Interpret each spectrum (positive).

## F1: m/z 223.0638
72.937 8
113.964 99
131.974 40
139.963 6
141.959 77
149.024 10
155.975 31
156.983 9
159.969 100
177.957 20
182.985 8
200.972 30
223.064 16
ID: Reads as inorganic or metal-containing ion. This scan alone may not settle the call. Retention time: 301 s.

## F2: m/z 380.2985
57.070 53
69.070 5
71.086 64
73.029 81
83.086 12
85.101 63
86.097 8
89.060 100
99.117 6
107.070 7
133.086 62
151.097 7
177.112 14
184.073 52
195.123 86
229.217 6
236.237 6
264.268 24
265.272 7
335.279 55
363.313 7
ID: Low-mass fragments fit 107.070 C4H11O3+, 99.117 C7H15+, 89.060 C4H9O2+, 86.097 C5H12N+, 85.101 C6H13+, 83.086 C6H11+, 73.029 C3H5O2+, 71.086 C5H11+, 69.070 C5H9+, 57.070 C4H9+. Often a marker: 89.060 (polyethylene glycol unit); isomers are possible. Retention time: 323 s.

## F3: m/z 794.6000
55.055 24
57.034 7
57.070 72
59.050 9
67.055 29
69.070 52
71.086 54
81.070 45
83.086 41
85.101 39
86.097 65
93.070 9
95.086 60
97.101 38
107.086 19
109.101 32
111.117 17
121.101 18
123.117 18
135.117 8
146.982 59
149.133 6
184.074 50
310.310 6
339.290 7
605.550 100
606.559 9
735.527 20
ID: Precursor loses C3H9N to 735.527. Low-mass fragments fit 149.133 C11H17+, 135.117 C10H15+, 123.117 C9H15+, 121.101 C9H13+, 111.117 C8H15+, 109.101 C8H13+, 107.086 C8H11+, 97.101 C7H13+, 95.086 C7H11+, 93.070 C7H9+, 86.097 C5H12N+, 85.101 C6H13+, 83.086 C6H11+, 81.070 C6H9+, 71.086 C5H11+, 69.070 C5H9+, 67.055 C5H7+, 59.050 C3H7O+, 57.070 C4H9+, 57.034 C3H5O+, 55.055 C4H7+. Retention time: 337 s.

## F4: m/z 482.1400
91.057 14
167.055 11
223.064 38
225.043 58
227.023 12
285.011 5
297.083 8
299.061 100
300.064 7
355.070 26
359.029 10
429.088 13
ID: Reads as siloxane background ion. Retention time: 314 s.

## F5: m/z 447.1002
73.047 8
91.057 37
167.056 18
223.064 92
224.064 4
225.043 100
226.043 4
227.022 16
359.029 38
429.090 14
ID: Reads as siloxane background ion. Retention time: 316 s.

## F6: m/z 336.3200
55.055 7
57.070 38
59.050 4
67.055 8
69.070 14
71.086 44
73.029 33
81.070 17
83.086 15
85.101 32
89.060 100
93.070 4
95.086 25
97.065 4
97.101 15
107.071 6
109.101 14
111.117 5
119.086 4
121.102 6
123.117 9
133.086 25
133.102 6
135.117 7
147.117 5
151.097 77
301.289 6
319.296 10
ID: Low-mass fragments fit 135.117 C10H15+, 133.102 C10H13+, 123.117 C9H15+, 121.102 C9H13+, 111.117 C8H15+, 109.101 C8H13+, 107.071 C4H11O3+, 97.101 C7H13+, 95.086 C7H11+, 89.060 C4H9O2+, 85.101 C6H13+, 83.086 C6H11+, 81.070 C6H9+, 73.029 C3H5O2+, 71.086 C5H11+, 69.070 C5H9+, 67.055 C5H7+, 57.070 C4H9+, 55.055 C4H7+. Often a marker: 89.060 (polyethylene glycol unit); isomers are possible. Retention time: 329 s.

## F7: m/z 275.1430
88.076 8
91.054 100 C7H7+ (loss of C13H12O)
105.034 24 C7H5O+ (loss of C13H14)
105.070 9 C8H9+ (loss of C12H10O)
117.070 31 C9H9+ (loss of C11H10O)
129.070 39 C10H9+ (loss of C10H10O)
131.086 11 C10H11+ (loss of C10H8O)
141.070 24 C11H9+ (loss of C9H10O)
143.086 11 C11H11+ (loss of C9H8O)
155.086 11 C12H11+ (loss of C8H8O)
157.066 6
169.102 8 C13H13+ (loss of C7H6O)
179.086 22 C14H11+ (loss of C6H8O)
197.095 5
215.085 9 C17H11+ (loss of C3H8O)
216.095 6
217.101 21 C17H13+ (loss of C3H6O)
219.116 6 C17H15+ (loss of C3H4O)
229.101 9 C18H13+ (loss of C2H6O)
231.117 5 C18H15+ (loss of C2H4O)
235.169 6
242.108 5
245.132 8 C19H17+ (loss of CH2O)
257.132 37 C20H17+ (loss of H2O)
275.143 33 C20H19O+ precursor
ID: Ion C20H19O+, likely [M+H]+ of C20H18O; structure open. Retention time: 303 s.

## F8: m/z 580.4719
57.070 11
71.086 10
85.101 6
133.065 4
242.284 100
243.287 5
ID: Ranked ion formulas (unconfirmed): C38H62NO3+, score 0.79. If C38H62NO3+: peaks explained: 242.284 C16H36N+, 133.065 C9H9O+, 85.101 C6H13+, 71.086 C5H11+, 57.070 C4H9+. Retention time: 325 s.

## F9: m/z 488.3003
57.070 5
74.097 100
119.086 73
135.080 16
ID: Ranked ion formulas (unconfirmed): C28H42NO6+, score 0.82. If C28H42NO6+: fragments: 135.080 C9H11O+, 119.086 C9H11+, 74.097 C4H12N+, 57.070 C4H9+. Retention time: 290 s.

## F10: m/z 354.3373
55.055 35 C4H7+
57.070 46 C4H9+
67.055 32 C5H7+
69.070 84 C5H9+
71.061 16
71.086 25 C5H11+
73.047 24
81.070 61 C6H9+
83.086 87 C6H11+
85.101 18 C6H13+
91.058 99
93.070 21 C7H9+
95.086 74 C7H11+
97.101 100 C7H13+
107.086 20 C8H11+
109.101 56 C8H13+
111.117 39 C8H15+
121.101 28 C9H13+
123.117 29 C9H15+
133.101 21 C10H13+
135.117 22 C10H15+
149.133 18 C11H17+
175.148 18 C13H19+ (loss of C9H25NO2)
285.010 48
301.288 20 C22H37+ (loss of 2 H2O + NH3)
319.300 47 C22H39O+ (loss of H2O + NH3)
336.327 19 C22H42NO+ (loss of H2O)
354.336 20 C22H44NO2+ precursor
ID: Ion formula probably C22H44NO2+. Retention time: 342 s.

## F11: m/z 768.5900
55.055 7 C4H7+
57.034 24 C3H5O+
57.070 56 C4H9+
69.070 23 C5H9+
71.086 59 C5H11+
81.070 11 C6H9+
83.086 28 C6H11+
85.101 41 C6H13+
86.097 86 C5H12N+
95.086 19 C7H11+
97.101 19 C7H13+
109.101 6 C8H13+
111.117 5 C8H15+
120.966 14
146.982 100 C2H5NaO4P+
164.009 6 C2H8NNaO4P+
184.074 27
310.311 13 C20H40NO+
563.538 14
579.532 7 C35H72NaO4+ (loss of C7H12NO3P)
585.519 5
709.515 31 C39H75NaO7P+ (loss of C3H9N)
768.589 14 C42H84NNaO7P+ precursor
ID: Ion formula probably C42H84NNaO7P+. Likely class: Glycerophospholipids. Retention time: 336 s.

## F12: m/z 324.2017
59.050 12 C3H7O+
87.044 100 C4H7O2+
284.295 11
ID: Ion C14H30NO7+, likely [M+NH4]+ of C14H26O7; structure open. Retention time: 353 s.

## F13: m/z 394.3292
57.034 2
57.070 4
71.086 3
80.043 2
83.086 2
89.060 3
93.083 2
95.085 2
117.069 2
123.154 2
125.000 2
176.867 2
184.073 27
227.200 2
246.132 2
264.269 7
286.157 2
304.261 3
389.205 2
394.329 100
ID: Low-mass fragments fit 117.069 C9H9+, 95.085 C7H11+, 89.060 C4H9O2+, 83.086 C6H11+, 71.086 C5H11+, 57.070 C4H9+, 57.034 C3H5O+. Retention time: 315 s.

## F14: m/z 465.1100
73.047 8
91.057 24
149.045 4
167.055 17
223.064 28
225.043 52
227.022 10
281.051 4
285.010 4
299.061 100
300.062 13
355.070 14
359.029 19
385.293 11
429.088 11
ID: Reads as siloxane background ion. Retention time: 313 s.

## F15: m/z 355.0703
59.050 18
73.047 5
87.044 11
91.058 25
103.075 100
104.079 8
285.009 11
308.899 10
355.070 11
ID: Low-mass fragments fit 103.075 C5H11O2+, 87.044 C4H7O2+, 59.050 C3H7O+. Retention time: 294 s.

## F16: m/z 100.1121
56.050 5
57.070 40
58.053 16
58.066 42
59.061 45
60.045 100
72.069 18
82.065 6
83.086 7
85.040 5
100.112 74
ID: Ion C6H14N+, likely [M+H]+ of C6H13N; structure open. Much of the strong signal is not assigned to this ion. Retention time: 356 s.

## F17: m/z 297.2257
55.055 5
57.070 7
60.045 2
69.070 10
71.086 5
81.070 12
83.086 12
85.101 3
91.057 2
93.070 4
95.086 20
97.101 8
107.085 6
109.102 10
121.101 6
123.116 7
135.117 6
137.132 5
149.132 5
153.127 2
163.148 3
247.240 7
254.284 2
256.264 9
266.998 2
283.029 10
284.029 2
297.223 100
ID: Low-mass fragments fit 163.148 C12H19+, 149.132 C11H17+, 135.117 C10H15+, 123.116 C9H15+, 121.101 C9H13+, 109.102 C8H13+, 107.085 C8H11+, 97.101 C7H13+, 95.086 C7H11+, 93.070 C7H9+, 85.101 C6H13+, 83.086 C6H11+, 81.070 C6H9+, 71.086 C5H11+, 69.070 C5H9+, 60.045 C2H6NO+, 57.070 C4H9+, 55.055 C4H7+. Retention time: 332 s.

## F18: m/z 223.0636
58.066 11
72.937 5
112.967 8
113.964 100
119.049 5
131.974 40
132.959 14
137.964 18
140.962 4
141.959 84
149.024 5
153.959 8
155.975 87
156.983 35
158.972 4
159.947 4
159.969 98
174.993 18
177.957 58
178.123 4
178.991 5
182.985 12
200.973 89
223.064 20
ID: Reads as inorganic or metal-containing ion. Retention time: 333 s.

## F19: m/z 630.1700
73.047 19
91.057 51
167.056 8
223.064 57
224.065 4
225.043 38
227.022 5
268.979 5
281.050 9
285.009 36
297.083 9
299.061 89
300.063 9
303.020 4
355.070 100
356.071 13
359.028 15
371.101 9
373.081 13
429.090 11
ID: Reads as siloxane background ion. Retention time: 337 s.

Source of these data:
Acquired on: Q Exactive
Method: C18 positive ESI, Q Exactive
Run type: blank
Title: Amerindians UrbanizationGradient
MassIVE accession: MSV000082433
